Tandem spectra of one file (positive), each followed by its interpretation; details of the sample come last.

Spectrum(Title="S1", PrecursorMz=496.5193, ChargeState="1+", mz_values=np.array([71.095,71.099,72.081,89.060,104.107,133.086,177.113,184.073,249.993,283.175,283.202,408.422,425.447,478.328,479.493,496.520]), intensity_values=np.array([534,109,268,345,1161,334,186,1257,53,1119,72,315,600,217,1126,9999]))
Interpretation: Neutral losses: NH3 to 479.493. Low-mass fragments fit 133.086 C6H13O3+, 104.107 C5H14NO+, 89.060 C4H9O2+, 72.081 C4H10N+. Commonly read as 133.086 (polyethylene glycol unit), 104.107 (choline), 89.060 (polyethylene glycol unit), though other structures fit. No formula scored well. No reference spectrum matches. RT = 14.7 min

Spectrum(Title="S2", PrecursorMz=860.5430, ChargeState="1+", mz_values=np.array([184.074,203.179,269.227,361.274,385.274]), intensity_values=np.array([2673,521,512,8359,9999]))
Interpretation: Ion C48H79NO10P+, likely [M+H]+ of C48H78NO10P; structure open. Likely class: Glycerophospholipids. RT = 15.2 min.
Peak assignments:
m/z 203.179 C15H23+
m/z 269.227 C20H29+
m/z 361.274 C23H37O3+
m/z 385.274 C25H37O3+

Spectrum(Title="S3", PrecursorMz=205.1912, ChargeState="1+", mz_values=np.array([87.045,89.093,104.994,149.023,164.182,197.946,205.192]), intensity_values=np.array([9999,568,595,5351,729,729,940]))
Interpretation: Best ion formula, uncertain: C10H25N2O2+. RT = 14.6 min.
Peak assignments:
m/z 87.045 C4H7O2+
m/z 205.192 precursor

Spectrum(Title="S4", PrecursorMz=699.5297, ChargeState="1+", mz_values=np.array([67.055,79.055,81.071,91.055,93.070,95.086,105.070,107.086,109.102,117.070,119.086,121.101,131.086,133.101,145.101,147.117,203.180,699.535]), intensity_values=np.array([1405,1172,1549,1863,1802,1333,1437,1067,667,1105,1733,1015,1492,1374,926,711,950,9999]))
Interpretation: Low-mass fragments fit 147.117 C11H15+, 145.101 C11H13+, 133.101 C10H13+, 131.086 C10H11+, 121.101 C9H13+, 119.086 C9H11+, 117.070 C9H9+, 109.102 C8H13+, 107.086 C8H11+, 105.070 C8H9+, 95.086 C7H11+, 93.070 C7H9+, 91.055 C7H7+, 81.071 C6H9+, 79.055 C6H7+. Commonly read as 91.055 (benzyl or tropylium), though other structures fit. Formula candidates: C42H71N2O6+ (94% of fragment height). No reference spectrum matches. RT = 16.3 min

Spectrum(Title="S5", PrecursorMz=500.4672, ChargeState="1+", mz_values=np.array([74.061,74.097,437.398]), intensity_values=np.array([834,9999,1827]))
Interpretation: Best ion formula, uncertain: C30H62NO4+. Likely class: Glycerolipids. RT = 16.2 min.
Peak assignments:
m/z 437.398 C28H53O3+ loss of C2H9NO

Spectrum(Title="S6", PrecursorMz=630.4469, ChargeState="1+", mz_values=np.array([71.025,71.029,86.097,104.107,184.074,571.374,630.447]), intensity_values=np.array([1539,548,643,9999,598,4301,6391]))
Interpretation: A weak lead: LPC 24:0, C32H66NO7P, [M+Na]+. RT = 16.2 min.
Peak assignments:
m/z 86.097 C5H12N+
m/z 104.107 C5H14NO+
m/z 571.374 C29H57NaO7P+ loss of C3H9N
m/z 630.447 precursor

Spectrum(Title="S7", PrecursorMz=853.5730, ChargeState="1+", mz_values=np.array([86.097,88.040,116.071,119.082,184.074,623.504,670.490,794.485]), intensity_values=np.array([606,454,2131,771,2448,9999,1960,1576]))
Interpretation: Low-mass fragments fit 119.082 C4H11N2O2+, 116.071 C5H10NO2+. No formula scored well. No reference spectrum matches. RT = 16.7 min

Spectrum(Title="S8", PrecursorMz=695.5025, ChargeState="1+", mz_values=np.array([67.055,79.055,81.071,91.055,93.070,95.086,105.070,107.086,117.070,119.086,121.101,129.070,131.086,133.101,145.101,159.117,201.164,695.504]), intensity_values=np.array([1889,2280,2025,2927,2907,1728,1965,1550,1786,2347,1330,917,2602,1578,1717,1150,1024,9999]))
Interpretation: Best ion formula, uncertain: C47H67O4+. RT = 16.5 min.
Peak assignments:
m/z 67.055 C5H7+
m/z 79.055 C6H7+
m/z 81.071 C6H9+
m/z 91.055 C7H7+
m/z 93.070 C7H9+
m/z 95.086 C7H11+
m/z 105.070 C8H9+
m/z 107.086 C8H11+
m/z 117.070 C9H9+
m/z 119.086 C9H11+
m/z 121.101 C9H13+
m/z 129.070 C10H9+
m/z 131.086 C10H11+
m/z 133.101 C10H13+
m/z 145.101 C11H13+
m/z 159.117 C12H15+
m/z 201.164 C15H21+
m/z 695.504 precursor

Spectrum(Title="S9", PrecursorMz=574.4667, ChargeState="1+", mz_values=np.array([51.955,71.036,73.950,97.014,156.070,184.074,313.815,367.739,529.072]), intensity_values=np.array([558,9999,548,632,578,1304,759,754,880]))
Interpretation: Formula candidates: C32H64NO7+ (39% of fragment height). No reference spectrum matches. RT = 14.7 min

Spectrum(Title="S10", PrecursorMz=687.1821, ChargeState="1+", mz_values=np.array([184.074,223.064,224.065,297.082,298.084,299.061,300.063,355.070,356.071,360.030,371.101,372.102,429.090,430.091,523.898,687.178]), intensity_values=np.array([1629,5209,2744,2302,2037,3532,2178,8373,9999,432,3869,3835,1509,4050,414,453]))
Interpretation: Reads as siloxane background ion. RT = 16.3 min

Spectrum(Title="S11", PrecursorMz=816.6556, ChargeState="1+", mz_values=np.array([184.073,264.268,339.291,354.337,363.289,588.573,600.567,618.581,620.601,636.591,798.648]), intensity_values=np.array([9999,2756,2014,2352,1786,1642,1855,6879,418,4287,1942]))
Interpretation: Neutral losses: H2O to 798.648, C6H12O6 to 636.591. No formula scored well. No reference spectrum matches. RT = 16.3 min

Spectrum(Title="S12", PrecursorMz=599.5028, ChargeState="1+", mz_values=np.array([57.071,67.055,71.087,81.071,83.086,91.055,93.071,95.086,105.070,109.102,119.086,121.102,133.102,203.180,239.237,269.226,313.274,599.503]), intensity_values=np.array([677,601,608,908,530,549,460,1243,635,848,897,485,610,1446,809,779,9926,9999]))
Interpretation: Best ion formula, uncertain: C39H67O4+. Likely class: Glycerolipids. RT = 16.4 min.
Peak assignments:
m/z 67.055 C5H7+
m/z 71.087 C5H11+
m/z 81.071 C6H9+
m/z 83.086 C6H11+
m/z 91.055 C7H7+
m/z 93.071 C7H9+
m/z 95.086 C7H11+
m/z 105.070 C8H9+
m/z 109.102 C8H13+
m/z 119.086 C9H11+
m/z 121.102 C9H13+
m/z 133.102 C10H13+
m/z 203.180 C15H23+
m/z 239.237 C16H31O+
m/z 269.226 C20H29+
m/z 313.274 C19H37O3+
m/z 599.503 precursor

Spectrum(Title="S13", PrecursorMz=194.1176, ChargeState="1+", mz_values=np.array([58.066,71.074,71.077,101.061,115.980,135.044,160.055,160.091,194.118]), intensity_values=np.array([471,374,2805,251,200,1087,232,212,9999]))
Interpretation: Composition C11H16NO2+; not identified further. A better scan would help confirm this. RT = 14.4 min

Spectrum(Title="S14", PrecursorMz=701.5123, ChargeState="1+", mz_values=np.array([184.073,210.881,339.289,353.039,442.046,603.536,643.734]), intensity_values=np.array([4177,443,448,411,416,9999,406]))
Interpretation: Neutral losses: H3PO4 to 603.536. Formula candidates: C39H74O8P+ (60% of fragment height). If right, neutral C39H73O8P, [M+H]+. If C39H74O8P+: peaks explained: 603.536 C39H71O4+, 339.289 C21H39O3+. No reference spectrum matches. RT = 14.2 min

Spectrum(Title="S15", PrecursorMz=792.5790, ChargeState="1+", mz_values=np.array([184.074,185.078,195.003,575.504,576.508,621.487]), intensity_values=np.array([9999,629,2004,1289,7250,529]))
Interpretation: A weak lead: PS 36:0, C42H82NO10P, [M+H]+. A better scan would help confirm this. RT = 16.5 min.
Peak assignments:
m/z 575.504 C37H67O4+
m/z 621.487 C34H70O7P+

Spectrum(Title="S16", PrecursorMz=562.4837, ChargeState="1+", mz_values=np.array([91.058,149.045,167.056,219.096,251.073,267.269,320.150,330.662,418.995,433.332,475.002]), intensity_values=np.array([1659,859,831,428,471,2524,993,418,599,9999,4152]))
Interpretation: Best ion formula, uncertain: C35H64NO4+. RT = 16.1 min.
Peak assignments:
m/z 267.269 C18H35O+
m/z 433.332 C27H45O4+

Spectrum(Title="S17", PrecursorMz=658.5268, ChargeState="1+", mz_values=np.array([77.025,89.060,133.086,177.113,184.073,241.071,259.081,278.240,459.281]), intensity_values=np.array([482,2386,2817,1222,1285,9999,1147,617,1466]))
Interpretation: Low-mass fragments fit 133.086 C6H13O3+, 89.060 C4H9O2+. Commonly read as 133.086 (polyethylene glycol unit), 89.060 (polyethylene glycol unit), though other structures fit. No formula scored well. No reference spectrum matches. RT = 15.5 min

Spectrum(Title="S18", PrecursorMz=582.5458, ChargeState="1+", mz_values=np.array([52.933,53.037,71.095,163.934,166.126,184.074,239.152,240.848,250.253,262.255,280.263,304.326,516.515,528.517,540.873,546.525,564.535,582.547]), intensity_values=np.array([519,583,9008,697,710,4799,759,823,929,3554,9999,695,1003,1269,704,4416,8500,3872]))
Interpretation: Neutral losses: H2O to 564.535, 2 H2O to 546.525. No formula scored well. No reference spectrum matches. RT = 16.0 min

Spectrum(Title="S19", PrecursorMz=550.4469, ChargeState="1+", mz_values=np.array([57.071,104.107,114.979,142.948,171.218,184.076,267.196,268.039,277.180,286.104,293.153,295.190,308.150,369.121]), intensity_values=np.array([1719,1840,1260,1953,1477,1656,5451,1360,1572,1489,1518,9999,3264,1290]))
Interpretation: Best ion formula, uncertain: C33H60NO5+. RT = 16.0 min.
Peak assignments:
m/z 57.071 C4H9+
m/z 104.107 C5H14NO+
m/z 267.196 C16H27O3+
m/z 277.180 C17H25O3+
m/z 295.190 C17H27O4+

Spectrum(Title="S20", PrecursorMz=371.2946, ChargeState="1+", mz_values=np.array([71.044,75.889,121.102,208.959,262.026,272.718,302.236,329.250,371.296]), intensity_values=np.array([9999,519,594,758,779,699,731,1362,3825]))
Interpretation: Composition C25H39O2+; not identified further. A better scan would help confirm this. Some main peaks are unassigned, so the spectrum may be mixed. RT = 14.9 min

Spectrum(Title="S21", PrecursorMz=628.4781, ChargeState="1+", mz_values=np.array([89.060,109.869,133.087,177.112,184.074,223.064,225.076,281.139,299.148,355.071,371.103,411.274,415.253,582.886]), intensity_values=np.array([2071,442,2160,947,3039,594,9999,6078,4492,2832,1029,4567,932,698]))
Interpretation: Low-mass fragments fit 133.087 C6H13O3+, 89.060 C4H9O2+. Commonly read as 133.087 (polyethylene glycol unit), 89.060 (polyethylene glycol unit), though other structures fit. No formula scored well. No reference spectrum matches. RT = 14.6 min

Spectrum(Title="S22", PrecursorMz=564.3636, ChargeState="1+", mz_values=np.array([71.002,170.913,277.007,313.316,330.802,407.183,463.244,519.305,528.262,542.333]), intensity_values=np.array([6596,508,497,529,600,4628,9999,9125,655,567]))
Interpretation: Neutral losses: C2H7N to 519.305. Formula candidates: C26H56NNaO8P+ (61% of fragment height). If right, neutral C26H56NO8P, [M+Na]+. If C26H56NNaO8P+: peaks explained: 519.305 C24H49NaO8P+, 463.244 C20H41NaO8P+. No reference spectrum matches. RT = 15.8 min

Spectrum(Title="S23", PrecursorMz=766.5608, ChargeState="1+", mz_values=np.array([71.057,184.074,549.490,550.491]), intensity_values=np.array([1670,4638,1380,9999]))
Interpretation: Best ion formula, uncertain: C40H81NO10P+. RT = 16.5 min

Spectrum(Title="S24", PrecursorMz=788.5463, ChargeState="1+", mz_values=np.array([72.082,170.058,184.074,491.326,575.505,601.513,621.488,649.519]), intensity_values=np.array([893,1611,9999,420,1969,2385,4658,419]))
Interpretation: Best ion formula, uncertain: C42H79NO10P+. A better scan would help confirm this. RT = 16.5 min.
Peak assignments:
m/z 170.058 C4H13NO4P+
m/z 575.505 C37H67O4+
m/z 649.519 C36H74O7P+

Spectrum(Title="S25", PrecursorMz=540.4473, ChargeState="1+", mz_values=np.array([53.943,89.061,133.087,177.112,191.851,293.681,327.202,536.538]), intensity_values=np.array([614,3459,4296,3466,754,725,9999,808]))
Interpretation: Tentatively CCCCCCCCCCCCCCOCCOCCOCCOCCOCCOCCOCCO or a related isomer (C28H58O8, [M+NH4]+). Likely class: Organooxygen compounds. RT = 15.9 min.
Peak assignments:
m/z 327.202 C14H31O8+
Possible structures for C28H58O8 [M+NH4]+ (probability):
CCCCCCCCCCCCCCOCCOCCOCCOCCOCCOCCOCCO (0.59)
something else (0.41)

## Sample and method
Organism: Mus musculus
Mass spectrometer: Q Exactive
This injection: extract: chloroform lipid extract, 3x diluted; genotype: wild type; material: whole brain
Data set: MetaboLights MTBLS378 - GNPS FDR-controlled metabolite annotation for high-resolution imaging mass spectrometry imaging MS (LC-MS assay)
